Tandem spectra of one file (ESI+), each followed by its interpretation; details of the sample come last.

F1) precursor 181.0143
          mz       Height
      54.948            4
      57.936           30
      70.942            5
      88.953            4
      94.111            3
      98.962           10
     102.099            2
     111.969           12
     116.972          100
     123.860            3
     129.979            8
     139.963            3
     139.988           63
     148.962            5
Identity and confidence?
Likely inorganic or metal-containing ion. Estimated probability 0.80. tR 12.1 min.

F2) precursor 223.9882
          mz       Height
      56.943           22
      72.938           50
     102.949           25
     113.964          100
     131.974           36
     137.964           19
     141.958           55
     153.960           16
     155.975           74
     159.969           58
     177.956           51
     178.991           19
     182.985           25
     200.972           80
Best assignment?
Likely inorganic or metal-containing ion. Estimated probability 0.80. tR 12.0 min.

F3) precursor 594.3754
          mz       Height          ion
      56.050            2
      60.082           20    C3H10N+
      71.050            2
      71.074            6
      86.097           62    C5H12N+
      98.985            3
     104.107            4   C5H14NO+
     125.000           28   C2H6O4P+
     184.073          100 C5H15NO4P+
     594.376           37 C29H57NO9P+ (precursor)
What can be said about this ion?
Probably PC 21:1;O, C29H57NO9P, as [M]+. Estimated probability 0.85. tR 12.1 min.

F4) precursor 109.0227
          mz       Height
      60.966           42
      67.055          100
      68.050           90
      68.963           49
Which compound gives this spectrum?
Likely inorganic or metal-containing ion. This scan alone may not settle the call. Estimated probability 0.78. tR 12.0 min.

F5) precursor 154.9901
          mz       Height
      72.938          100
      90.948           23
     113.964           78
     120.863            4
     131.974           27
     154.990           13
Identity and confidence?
Likely inorganic or metal-containing ion. Estimated probability 0.80. tR 12.1 min.

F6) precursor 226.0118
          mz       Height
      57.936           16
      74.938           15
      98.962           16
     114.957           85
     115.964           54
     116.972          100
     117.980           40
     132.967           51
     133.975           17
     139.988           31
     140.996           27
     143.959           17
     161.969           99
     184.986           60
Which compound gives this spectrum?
Likely inorganic or metal-containing ion. Estimated probability 0.80. tR 12.1 min.

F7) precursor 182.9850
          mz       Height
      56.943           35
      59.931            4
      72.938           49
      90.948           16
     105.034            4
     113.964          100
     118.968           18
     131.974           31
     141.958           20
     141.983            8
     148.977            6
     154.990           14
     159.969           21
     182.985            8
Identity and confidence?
Likely inorganic or metal-containing ion. Estimated probability 0.80. tR 12.0 min.

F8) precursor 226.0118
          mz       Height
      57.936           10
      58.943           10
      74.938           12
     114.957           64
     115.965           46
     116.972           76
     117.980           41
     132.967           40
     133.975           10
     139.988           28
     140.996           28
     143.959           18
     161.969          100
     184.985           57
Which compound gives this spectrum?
Likely inorganic or metal-containing ion. Estimated probability 0.80. tR 12.0 min.

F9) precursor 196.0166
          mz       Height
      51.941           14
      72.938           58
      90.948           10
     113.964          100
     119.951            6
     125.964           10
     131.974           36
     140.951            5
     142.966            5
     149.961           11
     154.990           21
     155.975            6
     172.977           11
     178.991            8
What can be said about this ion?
Likely inorganic or metal-containing ion. Estimated probability 0.80. tR 12.0 min.

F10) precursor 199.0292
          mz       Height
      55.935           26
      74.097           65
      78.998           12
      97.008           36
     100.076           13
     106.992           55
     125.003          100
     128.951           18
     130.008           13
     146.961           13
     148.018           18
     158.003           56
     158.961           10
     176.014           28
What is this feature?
Unassigned. tR 12.0 min.

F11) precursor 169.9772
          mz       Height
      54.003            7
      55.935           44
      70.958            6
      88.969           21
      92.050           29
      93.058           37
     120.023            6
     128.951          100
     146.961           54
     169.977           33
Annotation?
Likely inorganic or metal-containing ion. Estimated probability 0.80. tR 12.0 min.

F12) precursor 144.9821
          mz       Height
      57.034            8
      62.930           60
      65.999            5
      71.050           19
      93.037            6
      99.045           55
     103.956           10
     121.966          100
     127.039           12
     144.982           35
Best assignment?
Likely inorganic or metal-containing ion. This scan alone may not settle the call. Estimated probability 0.78. tR 12.1 min.

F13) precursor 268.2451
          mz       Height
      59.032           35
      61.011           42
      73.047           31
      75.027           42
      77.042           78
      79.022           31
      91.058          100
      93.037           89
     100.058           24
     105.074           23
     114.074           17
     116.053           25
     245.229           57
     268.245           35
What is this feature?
No annotation. tR 12.0 min.

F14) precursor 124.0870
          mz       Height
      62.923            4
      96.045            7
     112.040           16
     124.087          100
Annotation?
Tentative composition C6H10N3+. tR 12.0 min.

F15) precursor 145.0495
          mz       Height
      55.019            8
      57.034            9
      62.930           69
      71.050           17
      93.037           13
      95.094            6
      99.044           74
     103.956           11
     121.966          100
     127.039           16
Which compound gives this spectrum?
Ion formula C6H9O4+; adduct and structure open. This scan alone may not settle the call. Some main peaks are unassigned, so the spectrum may be mixed. tR 12.0 min.

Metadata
Species: Mus musculus domesticus
Instrument: Q Exactive
Study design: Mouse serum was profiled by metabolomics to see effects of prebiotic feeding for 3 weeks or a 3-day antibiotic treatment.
Sample metadata: material: serum
Dataset: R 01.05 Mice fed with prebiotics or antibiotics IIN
Keywords: Mice serum, antibiotics, prebiotics
